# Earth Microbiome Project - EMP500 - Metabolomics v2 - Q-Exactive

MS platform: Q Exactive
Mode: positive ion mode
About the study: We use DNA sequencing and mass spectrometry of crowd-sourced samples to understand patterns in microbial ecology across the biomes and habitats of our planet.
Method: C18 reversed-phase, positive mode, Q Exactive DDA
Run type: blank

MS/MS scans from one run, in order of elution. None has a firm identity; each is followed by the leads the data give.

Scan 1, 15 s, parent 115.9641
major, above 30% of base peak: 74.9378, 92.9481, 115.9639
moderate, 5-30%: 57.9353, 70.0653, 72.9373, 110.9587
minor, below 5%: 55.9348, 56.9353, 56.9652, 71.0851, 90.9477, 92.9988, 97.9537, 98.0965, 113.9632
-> Likely inorganic or metal-containing ion.

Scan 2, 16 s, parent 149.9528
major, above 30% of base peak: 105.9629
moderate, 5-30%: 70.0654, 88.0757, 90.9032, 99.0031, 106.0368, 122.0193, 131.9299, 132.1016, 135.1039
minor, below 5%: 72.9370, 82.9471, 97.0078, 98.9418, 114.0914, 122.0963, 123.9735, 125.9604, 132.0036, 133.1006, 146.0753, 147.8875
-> Likely inorganic or metal-containing ion. This scan alone may not settle the call.

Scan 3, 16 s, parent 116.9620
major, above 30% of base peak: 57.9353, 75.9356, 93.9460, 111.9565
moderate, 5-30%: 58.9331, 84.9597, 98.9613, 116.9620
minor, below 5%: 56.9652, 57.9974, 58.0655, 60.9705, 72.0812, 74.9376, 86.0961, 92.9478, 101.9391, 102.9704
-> Likely inorganic or metal-containing ion.

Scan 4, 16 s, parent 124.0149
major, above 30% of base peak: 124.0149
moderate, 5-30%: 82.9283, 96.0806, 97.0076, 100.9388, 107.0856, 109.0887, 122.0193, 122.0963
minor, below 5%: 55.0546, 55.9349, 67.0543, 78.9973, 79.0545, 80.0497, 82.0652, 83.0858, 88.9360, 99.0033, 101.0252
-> Not annotated.

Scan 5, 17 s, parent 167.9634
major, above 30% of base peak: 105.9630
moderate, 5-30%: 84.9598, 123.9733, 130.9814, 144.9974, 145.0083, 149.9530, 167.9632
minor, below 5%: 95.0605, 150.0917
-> Likely inorganic or metal-containing ion. This scan alone may not settle the call.

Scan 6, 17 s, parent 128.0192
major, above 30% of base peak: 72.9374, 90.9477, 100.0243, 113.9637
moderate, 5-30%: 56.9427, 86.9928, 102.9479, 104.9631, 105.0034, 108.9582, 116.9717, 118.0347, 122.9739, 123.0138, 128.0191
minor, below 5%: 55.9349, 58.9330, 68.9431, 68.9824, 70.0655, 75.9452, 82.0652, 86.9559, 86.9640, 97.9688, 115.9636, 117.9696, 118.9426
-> Reads as magnesium adduct ion (MgC3H6NO3+). This scan alone may not settle the call.

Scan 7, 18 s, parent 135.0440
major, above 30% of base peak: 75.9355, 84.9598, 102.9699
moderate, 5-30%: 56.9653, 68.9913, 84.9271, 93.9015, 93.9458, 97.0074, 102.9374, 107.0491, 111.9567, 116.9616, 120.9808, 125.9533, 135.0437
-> Tentative composition C8H7O2+.

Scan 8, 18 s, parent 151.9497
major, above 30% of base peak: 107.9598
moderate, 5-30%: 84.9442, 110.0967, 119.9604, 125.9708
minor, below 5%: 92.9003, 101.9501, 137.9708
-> Likely inorganic or metal-containing ion.

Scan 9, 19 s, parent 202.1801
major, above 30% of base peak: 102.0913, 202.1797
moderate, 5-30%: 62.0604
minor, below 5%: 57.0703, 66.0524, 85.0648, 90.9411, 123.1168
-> [M+H]+ of C11H23NO2, probably 4-Hydroxy-1-(2-hydroxyethyl)-2,2,6,6-tetramethylpiperidine, CC1(C)CC(O)CC(C)(C)N1CCO.
Ranked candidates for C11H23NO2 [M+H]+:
  0.78 4-Hydroxy-1-(2-hydroxyethyl)-2,2,6,6-tetramethylpiperidine, CC1(C)CC(O)CC(C)(C)N1CCO
  0.04 1-(2-hydroxyethyl)-2,2,5,6-tetramethylpiperidin-4-ol, CC1C(O)CC(C)(C)N(CCO)C1C
  0.04 1-(2-hydroxyethyl)-2,2,5,5-tetramethylpiperidin-4-ol, CC1(C)CN(CCO)C(C)(C)CC1O
  0.14 none of these
Peak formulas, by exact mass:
  57.0703 = C4H9+
  62.0604 = C2H8NO+
  85.0648 = C5H9O+
  102.0913 = C5H12NO+
  123.1168 = C9H15+
  202.1797 = C11H24NO2+ (precursor)

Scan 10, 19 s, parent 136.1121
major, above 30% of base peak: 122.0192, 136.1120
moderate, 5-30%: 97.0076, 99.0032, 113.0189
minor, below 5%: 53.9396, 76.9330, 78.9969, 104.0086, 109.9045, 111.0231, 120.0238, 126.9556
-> Tentative composition C9H14N+.

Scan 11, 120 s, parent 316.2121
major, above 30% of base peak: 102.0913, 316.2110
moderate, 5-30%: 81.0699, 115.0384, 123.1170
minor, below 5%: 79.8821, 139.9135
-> Likely formula C16H29NO5 ([M+H]+, ion C16H30NO5+).
Ranked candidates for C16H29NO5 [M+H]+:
  0.11 COC(=O)CCC(=O)OCCN1C(C)(C)CC(O)CC1(C)C
  0.03 CC1(C)CC(OC(=O)CCCC(=O)O)CC(C)(C)N1CCO (in silico)
  0.03 COC(=O)CCC(=O)OC1CC(C)(C)N(CCO)C(C)(C)C1 (in silico)
  0.83 none of these
Peak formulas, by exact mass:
  81.0699 = C6H9+
  102.0913 = C5H12NO+
  115.0384 = C5H7O3+
  123.1170 = C9H15+
  316.2110 = C16H30NO5+ (precursor)

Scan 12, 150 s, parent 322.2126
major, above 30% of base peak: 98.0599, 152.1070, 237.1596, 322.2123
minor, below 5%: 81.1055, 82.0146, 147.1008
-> Likely formula C17H27N3O3 ([M+H]+, ion C17H28N3O3+).
Peak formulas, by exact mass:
  98.0599 = C5H8NO+
  147.1008 = C7H15O3+
  152.1070 = C9H14NO+
  237.1596 = C13H21N2O2+
  322.2123 = C17H28N3O3+ (precursor)

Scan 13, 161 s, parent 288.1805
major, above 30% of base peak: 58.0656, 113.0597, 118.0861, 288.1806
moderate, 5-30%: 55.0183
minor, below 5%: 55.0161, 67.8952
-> Tentative composition C14H26NO5+.
Peak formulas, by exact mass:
  55.0183 = C3H3O+
  58.0656 = C3H8N+
  113.0597 = C6H9O2+
  118.0861 = C5H12NO2+
  288.1806 = C14H26NO5+ (precursor)

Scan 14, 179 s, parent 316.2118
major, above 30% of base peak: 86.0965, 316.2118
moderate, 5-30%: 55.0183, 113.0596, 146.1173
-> Likely formula C16H29NO5 ([M+H]+, ion C16H30NO5+). This scan alone may not settle the call.
Peak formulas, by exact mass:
  55.0183 = C3H3O+
  86.0965 = C5H12N+
  113.0596 = C6H9O2+
  146.1173 = C7H16NO2+
  316.2118 = C16H30NO5+ (precursor)

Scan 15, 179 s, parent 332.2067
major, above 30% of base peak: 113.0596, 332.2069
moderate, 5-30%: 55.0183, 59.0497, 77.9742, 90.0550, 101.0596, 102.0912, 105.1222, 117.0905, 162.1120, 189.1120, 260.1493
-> Candidate ion formulas, none certain: C16H30NO6+ (91% of fragment height). Assuming C16H30NO6+: main product ions: 260.1493 C12H22NO5+, 189.1120 C9H17O4+, 162.1120 C7H16NO3+, 117.0905 C6H13O2+, 113.0596 C6H9O2+, 102.0912 C5H12NO+, 101.0596 C5H9O2+, 90.0550 C3H8NO2+, 59.0497 C3H7O+, 55.0183 C3H3O+.

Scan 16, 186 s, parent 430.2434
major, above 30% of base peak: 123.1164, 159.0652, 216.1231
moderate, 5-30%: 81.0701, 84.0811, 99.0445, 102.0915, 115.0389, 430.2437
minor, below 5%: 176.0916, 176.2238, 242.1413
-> [M+H]+ of C21H35NO8, probably COC(=O)CCC(=O)OCCN1C(C)(C)CC(OC(=O)CCC(=O)OC)CC1(C)C.
Ranked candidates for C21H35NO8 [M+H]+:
  0.78 COC(=O)CCC(=O)OCCN1C(C)(C)CC(OC(=O)CCC(=O)OC)CC1(C)C
  0.22 none of these
Peak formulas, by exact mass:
  81.0701 = C6H9+
  84.0811 = C5H10N+ tetrahydropyridinium (piperidine type)
  99.0445 = C5H7O2+
  102.0915 = C5H12NO+
  115.0389 = C5H7O3+ from *C(=O)CCC(=O)OC
  123.1164 = C9H15+
  159.0652 = C7H11O4+ from *CCOC(=O)CCC(=O)OC
  216.1231 = C10H18NO4+
  430.2437 = C21H36NO8+ (precursor)

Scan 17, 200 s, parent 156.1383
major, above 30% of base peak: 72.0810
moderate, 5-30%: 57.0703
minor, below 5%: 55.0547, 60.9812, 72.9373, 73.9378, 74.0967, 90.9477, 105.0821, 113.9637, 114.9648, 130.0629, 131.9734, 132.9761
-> Likely formula C9H17NO ([M+H]+, ion C9H18NO+).
Peak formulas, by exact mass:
  57.0703 = C4H9+
  72.0810 = C4H10N+

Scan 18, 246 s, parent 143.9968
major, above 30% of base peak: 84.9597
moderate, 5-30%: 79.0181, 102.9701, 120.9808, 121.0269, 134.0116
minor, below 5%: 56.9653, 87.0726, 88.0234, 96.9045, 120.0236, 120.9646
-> Reads as calcium adduct ion (CaC3H6NO3+).

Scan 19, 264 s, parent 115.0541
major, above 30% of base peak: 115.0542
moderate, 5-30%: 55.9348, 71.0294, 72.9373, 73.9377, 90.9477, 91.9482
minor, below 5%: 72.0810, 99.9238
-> Likely inorganic or metal-containing ion. This scan alone may not settle the call.
